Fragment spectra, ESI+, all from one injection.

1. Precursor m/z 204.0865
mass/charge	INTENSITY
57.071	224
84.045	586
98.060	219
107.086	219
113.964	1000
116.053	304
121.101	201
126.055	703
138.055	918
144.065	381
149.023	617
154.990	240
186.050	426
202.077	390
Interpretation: Precursor loses C2H4O2 to 144.065. Small ions: 144.065 C6H10NO3+, 138.055 C7H8NO2+, 126.055 C6H8NO2+, 98.060 C5H8NO+, 84.045 C4H6NO+. Possible markers: 84.045 (glutamate or glutamine fragment). No formula scored well. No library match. Elutes at 172 s.

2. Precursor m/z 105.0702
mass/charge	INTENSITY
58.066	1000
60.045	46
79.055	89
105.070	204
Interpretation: Composition C8H9+; not identified further. Some main peaks are unassigned, so the spectrum may be mixed. Elutes at 162 s.

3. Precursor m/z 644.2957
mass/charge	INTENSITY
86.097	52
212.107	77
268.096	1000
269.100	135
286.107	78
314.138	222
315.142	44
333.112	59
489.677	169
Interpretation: Tentatively Coumarin 314, CCOC(=O)c1cc2cc3c4c(c2oc1=O)CCCN4CCC3 (C18H19NO4, [2M+NH4]+). Another ion of the same compound would help confirm this. (p = 0.58). Elutes at 164 s.
Annotated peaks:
  333.112 C21H17O4+
  314.138 C18H20NO4+
  286.107 C16H16NO4+
  268.096 C16H14NO3+
  212.107 C14H14NO+
  86.097 C5H12N+

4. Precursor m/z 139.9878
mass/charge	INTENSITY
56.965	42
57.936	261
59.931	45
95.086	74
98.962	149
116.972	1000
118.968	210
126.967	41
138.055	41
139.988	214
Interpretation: Likely inorganic or metal-containing ion. (p = 0.80). Elutes at 165 s.

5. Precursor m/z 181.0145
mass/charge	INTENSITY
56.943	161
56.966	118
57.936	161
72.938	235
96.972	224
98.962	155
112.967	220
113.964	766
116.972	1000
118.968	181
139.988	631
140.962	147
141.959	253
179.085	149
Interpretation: Likely inorganic or metal-containing ion. (p = 0.80). Elutes at 169 s.

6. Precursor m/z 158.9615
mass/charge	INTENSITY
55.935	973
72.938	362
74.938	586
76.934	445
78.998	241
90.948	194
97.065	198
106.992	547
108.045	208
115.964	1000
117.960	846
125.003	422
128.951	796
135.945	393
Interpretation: Likely inorganic or metal-containing ion. (p = 0.80). Elutes at 146 s.

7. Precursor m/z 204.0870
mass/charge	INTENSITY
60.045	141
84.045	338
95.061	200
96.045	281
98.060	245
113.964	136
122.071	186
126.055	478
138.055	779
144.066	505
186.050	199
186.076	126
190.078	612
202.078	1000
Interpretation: Precursor loses H2O to 186.076, C2H4O2 to 144.066. Small ions: 144.066 C6H10NO3+, 138.055 C7H8NO2+, 126.055 C6H8NO2+, 122.071 C6H8N3+, 98.060 C5H8NO+, 96.045 C5H6NO+, 95.061 C5H7N2+, 84.045 C4H6NO+. Possible markers: 84.045 (glutamate or glutamine fragment). No formula scored well. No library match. Elutes at 162 s.

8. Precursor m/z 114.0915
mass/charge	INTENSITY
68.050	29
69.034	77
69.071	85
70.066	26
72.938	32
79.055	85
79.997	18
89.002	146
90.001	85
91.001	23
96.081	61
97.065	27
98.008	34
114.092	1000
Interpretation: Ion C6H12NO+, likely [M+H]+ of C6H11NO; structure open. (p = 0.72). Elutes at 173 s.
Annotated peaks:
  114.092 C6H12NO+ (precursor)
  97.065 C6H9O+
  96.081 C6H10N+
  79.055 C6H7+
  70.066 C4H8N+
  69.071 C5H9+
  69.034 C4H5O+
  68.050 C4H6N+
Candidates, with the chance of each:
  0.43 Caprolactam, OC1=NCCCCC1 as [M+H]+
  0.05 Aminocaproic acid, NCCCCCC(=O)O as [M+H-H2O]+
  0.52 not listed

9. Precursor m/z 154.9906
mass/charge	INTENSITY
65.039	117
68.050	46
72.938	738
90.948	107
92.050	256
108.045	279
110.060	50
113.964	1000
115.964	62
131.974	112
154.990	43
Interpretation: Likely inorganic or metal-containing ion. (p = 0.80). Elutes at 145 s.

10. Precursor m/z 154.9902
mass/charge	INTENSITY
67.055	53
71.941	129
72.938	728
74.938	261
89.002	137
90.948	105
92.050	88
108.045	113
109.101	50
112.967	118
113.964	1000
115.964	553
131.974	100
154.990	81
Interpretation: Likely inorganic or metal-containing ion. (p = 0.80). Elutes at 167 s.

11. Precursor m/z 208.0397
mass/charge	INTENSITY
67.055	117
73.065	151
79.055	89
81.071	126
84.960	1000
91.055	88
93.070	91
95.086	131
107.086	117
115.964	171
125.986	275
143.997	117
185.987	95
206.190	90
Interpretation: No formula scored well. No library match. Elutes at 148 s.

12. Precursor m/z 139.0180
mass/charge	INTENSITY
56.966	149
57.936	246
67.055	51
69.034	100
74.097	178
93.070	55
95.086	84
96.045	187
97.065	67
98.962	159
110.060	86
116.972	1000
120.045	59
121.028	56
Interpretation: Likely inorganic or metal-containing ion. This scan alone may not settle the call. (p = 0.78). Elutes at 159 s.

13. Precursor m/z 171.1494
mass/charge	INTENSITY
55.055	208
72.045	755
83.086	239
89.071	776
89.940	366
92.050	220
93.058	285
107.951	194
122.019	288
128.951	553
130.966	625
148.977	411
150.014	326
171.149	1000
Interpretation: Ion formula probably C9H19N2O+. This scan alone may not settle the call. Elutes at 146 s.

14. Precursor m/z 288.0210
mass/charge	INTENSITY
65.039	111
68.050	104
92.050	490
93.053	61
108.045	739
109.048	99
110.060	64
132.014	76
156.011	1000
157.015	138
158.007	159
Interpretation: Tentatively Cc1onc(NS(=O)(=O)c2ccc(N)cc2)c1Cl (C10H10ClN3O3S, [M+H]+). (p = 0.67). Elutes at 147 s.
Annotated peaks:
  156.011 C6H6NO2S+
  110.060 C6H8NO+
  108.045 C6H6NO+
  92.050 C6H6N+
  68.050 C4H6N+
  65.039 C5H5+
Candidates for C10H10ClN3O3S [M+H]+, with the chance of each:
  0.67 Cc1onc(NS(=O)(=O)c2ccc(N)cc2)c1Cl
  0.33 not listed

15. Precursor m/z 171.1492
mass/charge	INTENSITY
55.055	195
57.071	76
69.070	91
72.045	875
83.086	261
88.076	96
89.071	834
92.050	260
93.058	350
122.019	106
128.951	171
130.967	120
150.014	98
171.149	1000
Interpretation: Ion C9H19N2O+, likely [M+H]+ of C9H18N2O; structure open. (p = 0.85). Elutes at 167 s.
Annotated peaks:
  171.149 C9H19N2O+ (precursor)
  93.058 C6H7N+•
  92.050 C6H6N+
  89.071 C3H9N2O+
  88.076 C4H10NO+
  83.086 C6H11+
  72.045 C3H6NO+
  69.070 C5H9+
  57.071 C4H9+
  55.055 C4H7+
Candidates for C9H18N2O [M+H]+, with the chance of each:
  0.34 3-Cyclohexyl-1,1-dimethylurea, CN(C)C(=O)NC1CCCCC1
  0.66 not listed

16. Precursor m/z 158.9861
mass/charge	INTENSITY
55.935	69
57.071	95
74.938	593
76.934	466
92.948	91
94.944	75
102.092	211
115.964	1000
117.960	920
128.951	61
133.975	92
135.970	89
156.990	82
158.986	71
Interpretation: Likely inorganic or metal-containing ion. (p = 0.80). Elutes at 167 s.

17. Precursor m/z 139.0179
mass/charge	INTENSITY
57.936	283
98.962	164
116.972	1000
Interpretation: Likely inorganic or metal-containing ion. (p = 0.80). Elutes at 171 s.

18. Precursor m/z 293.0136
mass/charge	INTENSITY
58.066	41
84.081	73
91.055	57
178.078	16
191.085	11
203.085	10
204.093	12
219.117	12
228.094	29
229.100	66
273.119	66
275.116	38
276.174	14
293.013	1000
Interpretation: Composition C9H10N4NaO2S2+; not identified further. Another ion of the same compound would help confirm this. Elutes at 143 s.

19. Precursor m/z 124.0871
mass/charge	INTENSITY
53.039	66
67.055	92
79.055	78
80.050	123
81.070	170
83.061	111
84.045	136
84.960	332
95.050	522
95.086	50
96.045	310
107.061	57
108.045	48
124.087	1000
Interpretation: Ion C6H10N3+, likely [M+H]+ of C6H9N3; structure open. Elutes at 155 s.

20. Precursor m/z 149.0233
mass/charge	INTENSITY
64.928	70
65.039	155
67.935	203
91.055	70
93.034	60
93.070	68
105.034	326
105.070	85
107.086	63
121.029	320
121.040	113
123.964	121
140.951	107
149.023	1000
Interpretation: Composition C8H5O3+; not identified further. Elutes at 170 s.

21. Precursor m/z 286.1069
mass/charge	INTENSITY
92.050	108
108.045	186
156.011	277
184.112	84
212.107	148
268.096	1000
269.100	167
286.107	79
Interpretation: Tentatively Coumarin 343, O=C(O)c1cc2cc3c4c(c2oc1=O)CCCN4CCC3 (C16H15NO4, [M+H]+). Likely class: Coumarins and derivatives. (p = 0.70). Elutes at 163 s.
Annotated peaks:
  286.107 C16H16NO4+ (precursor)
  268.096 C16H14NO3+
  212.107 C14H14NO+
  184.112 C13H14N+
  108.045 C6H6NO+
  92.050 C6H6N+
Candidates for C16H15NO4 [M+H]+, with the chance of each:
  0.70 Coumarin 343, O=C(O)c1cc2cc3c4c(c2oc1=O)CCCN4CCC3
  0.03 O=C(O)c1cc2c3c4c(cc2oc1=O)CCCN4CCC3
  0.27 not listed

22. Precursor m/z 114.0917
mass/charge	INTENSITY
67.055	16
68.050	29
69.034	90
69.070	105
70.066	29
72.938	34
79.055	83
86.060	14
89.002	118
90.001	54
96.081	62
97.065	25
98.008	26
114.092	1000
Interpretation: Ion C6H12NO+, likely [M+H]+ of C6H11NO; structure open. (p = 0.72). Elutes at 162 s.
Annotated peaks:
  114.092 C6H12NO+ (precursor)
  97.065 C6H9O+
  96.081 C6H10N+
  86.060 C4H8NO+
  79.055 C6H7+
  70.066 C4H8N+
  69.070 C5H9+
  69.034 C4H5O+
  68.050 C4H6N+
  67.055 C5H7+
Candidates, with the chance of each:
  0.43 Caprolactam, OC1=NCCCCC1 as [M+H]+
  0.05 Aminocaproic acid, NCCCCCC(=O)O as [M+H-H2O]+
  0.52 not listed

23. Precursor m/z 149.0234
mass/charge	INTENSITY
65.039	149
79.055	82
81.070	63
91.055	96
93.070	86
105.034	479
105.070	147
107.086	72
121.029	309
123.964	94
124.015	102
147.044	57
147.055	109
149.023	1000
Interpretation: Ion formula probably C8H5O3+. (p = 0.78). Elutes at 154 s.
Annotated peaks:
  149.023 C8H5O3+ (precursor)
  124.015 C6H4O3+•
  121.029 C7H5O2+
  105.034 C7H5O+
  65.039 C5H5+

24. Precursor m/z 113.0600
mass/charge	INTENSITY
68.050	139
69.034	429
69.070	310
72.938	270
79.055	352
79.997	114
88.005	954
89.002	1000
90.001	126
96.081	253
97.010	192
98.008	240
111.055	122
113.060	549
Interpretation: Ion formula probably C6H9O2+. May be an in-source fragment. Some main peaks are unassigned, so the spectrum may be mixed. Elutes at 154 s.

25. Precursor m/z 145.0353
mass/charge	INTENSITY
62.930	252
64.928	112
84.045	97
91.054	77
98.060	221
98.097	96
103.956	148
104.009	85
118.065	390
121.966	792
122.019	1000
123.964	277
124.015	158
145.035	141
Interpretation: No formula scored well. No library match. Elutes at 157 s.

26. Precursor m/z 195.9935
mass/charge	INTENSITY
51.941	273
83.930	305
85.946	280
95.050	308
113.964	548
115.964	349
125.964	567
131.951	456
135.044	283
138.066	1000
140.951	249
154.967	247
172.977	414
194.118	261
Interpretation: Likely inorganic or metal-containing ion. (p = 0.80). Elutes at 168 s.

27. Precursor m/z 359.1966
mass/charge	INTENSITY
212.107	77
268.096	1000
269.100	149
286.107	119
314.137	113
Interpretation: Composition C20H27N2O4+; not identified further. Some main peaks are unassigned, so the spectrum may be mixed. Elutes at 168 s.

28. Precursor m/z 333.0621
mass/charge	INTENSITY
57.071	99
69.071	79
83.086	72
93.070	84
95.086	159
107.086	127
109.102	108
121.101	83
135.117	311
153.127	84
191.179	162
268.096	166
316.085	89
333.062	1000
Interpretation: Small ions: 135.117 C10H15+, 121.101 C9H13+, 109.102 C8H13+, 107.086 C8H11+, 95.086 C7H11+, 93.070 C7H9+, 83.086 C6H11+. No formula scored well. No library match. Elutes at 170 s.

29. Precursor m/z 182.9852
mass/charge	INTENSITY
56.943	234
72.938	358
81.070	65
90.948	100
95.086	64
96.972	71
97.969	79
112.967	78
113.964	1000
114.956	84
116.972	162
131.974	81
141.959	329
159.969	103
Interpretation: Likely inorganic or metal-containing ion. (p = 0.80). Elutes at 153 s.

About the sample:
Organism: Mus musculus
Mass spectrometer: Q Exactive
Study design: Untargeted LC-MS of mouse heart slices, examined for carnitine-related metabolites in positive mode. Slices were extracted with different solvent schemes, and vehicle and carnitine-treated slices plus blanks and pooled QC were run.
Method: C8 column, positive mode, Q Exactive
Run type: standard
Project: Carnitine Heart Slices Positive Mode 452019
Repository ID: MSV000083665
